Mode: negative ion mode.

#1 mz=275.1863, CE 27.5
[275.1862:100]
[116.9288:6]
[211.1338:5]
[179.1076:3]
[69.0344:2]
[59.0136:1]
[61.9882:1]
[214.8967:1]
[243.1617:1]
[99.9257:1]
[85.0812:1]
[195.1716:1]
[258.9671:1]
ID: Ion formula probably C14H27O5-. (p = 0.79).
Peaks: 59.0136 C2H3O2-; 69.0344 C4H5O-; 179.1076 C11H15O2- (C3H12O3 lost); 211.1338 C12H19O3- (C2H8O2 lost); 243.1617 C13H23O4- (CH4O lost); 275.1862 precursor

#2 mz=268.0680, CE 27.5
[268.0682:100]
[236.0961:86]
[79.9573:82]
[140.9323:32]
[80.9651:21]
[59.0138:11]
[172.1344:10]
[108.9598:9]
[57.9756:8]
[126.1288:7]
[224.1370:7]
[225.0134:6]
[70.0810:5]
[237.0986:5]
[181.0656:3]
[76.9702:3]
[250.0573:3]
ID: Tentative formulas, best first: C9H18NO4S2-, score 0.69. If right, neutral C9H19NO4S2, [M-H]-. Under C9H18NO4S2-: peaks explained: 236.0961 C9H18NO4S-, 172.1344 C9H18NO2-, 140.9323 CHO4S2-, 126.1288 C8H16N-, 108.9598 CHO4S-, 80.9651 HO3S-, 59.0138 C2H3O2-, 57.9756 CNS-.

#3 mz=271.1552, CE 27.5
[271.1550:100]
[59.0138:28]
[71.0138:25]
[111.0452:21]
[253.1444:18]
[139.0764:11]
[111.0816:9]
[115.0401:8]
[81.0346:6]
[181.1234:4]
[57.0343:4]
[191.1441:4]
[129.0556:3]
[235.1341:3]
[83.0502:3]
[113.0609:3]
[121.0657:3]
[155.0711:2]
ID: A weak lead: FA 14:2;O3, C14H24O5, [M-H]-. (p = 0.51).
Peaks: 57.0343 C3H5O-; 59.0138 C2H3O2-; 71.0138 C3H3O2-; 81.0346 C5H5O-; 83.0502 C5H7O-; 111.0452 C6H7O2-; 111.0816 C7H11O-; 113.0609 C6H9O2-; 115.0401 C5H7O3-; 121.0657 C8H9O-; 129.0556 C6H9O3-; 139.0764 C8H11O2-; 155.0711 C8H11O3-; 181.1234 C11H17O2- (C3H6O3 lost); 191.1441 C13H19O- (CH4O4 lost); 235.1341 C14H19O3- (2 H2O lost); 253.1444 C14H21O4- (H2O lost); 271.1550 precursor

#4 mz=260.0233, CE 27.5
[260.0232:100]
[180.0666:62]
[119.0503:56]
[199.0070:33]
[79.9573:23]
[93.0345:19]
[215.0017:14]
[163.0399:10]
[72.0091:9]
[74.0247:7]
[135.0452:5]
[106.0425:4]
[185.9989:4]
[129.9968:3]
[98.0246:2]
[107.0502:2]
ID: Likely tyrosine O-sulfate, NC(Cc1ccc(OS(=O)(=O)O)cc1)C(=O)O (C9H11NO6S, [M-H]-). Class: Carboxylic acids and derivatives. (p = 0.77).
Peaks: 72.0091 C2H2NO2-; 74.0247 C2H4NO2- glycinate; 93.0345 C6H5O-; 98.0246 C4H4NO2-; 119.0503 C8H7O-; 129.9968 C4H4NO2S-; 135.0452 C8H7O2-; 163.0399 C9H7O3- (H3NO3S lost); 180.0666 C9H10NO3- (*Oc1ccc(CC(N)C(=O)O)cc1); 199.0070 C8H7O4S- (CH3NO2 lost); 215.0017 C8H7O5S- (CH3NO lost); 260.0232 precursor
Ranked candidates for C9H11NO6S [M-H]-: tyrosine O-sulfate, NC(Cc1ccc(OS(=O)(=O)O)cc1)C(=O)O, p=0.77; other, p=0.23

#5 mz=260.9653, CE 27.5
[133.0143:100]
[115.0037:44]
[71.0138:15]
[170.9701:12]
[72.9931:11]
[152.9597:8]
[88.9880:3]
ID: Tentative formulas, best first: C7H5N2O5S2-, score 0.39. Small ions: 72.9931 C2HO3-.

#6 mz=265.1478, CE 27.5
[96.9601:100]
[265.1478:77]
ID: Likely Dodecyl sulfate, CCCCCCCCCCCCOS(=O)(=O)O or a close isomer (C12H26O4S, [M-H]-). Class: Organic sulfuric acids and derivatives. (p = 0.79).
Peaks: 96.9601 HO4S-; 265.1478 precursor
Ranked candidates for C12H26O4S [M-H]-: Dodecyl sulfate, CCCCCCCCCCCCOS(=O)(=O)O, p=0.79; other, p=0.21

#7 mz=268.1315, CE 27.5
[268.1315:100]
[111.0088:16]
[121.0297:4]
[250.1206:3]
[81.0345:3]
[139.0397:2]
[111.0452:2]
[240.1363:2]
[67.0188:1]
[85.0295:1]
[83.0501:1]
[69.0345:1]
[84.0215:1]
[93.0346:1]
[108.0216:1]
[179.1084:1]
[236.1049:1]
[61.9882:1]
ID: Tentative formulas, best first: C10H23NO5P-, score 0.59. If right, neutral C10H24NO5P, [M-H]-. Under C10H23NO5P-: assigned ions: 121.0297 C7H5O2-, 111.0452 C6H7O2-, 93.0346 C6H5O-, 85.0295 C4H5O2-, 83.0501 C5H7O-, 81.0345 C5H5O-, 69.0345 C4H5O-, 67.0188 C4H3O-. Precursor loses H2O to 250.1206, CO to 240.1363.

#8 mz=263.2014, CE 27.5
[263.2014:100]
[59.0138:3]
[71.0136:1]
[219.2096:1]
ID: A weak lead: FA 17:3, C17H28O2, [M-H]-. (p = 0.59).
Peaks: 59.0138 C2H3O2-; 71.0136 C3H3O2-; 263.2014 precursor

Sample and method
Species named by the depositors: Begonia cucullata
Instrument: Q Exactive
Project: Reference metabolome of Begonia cucullata, several tissues, redundant spectra removed
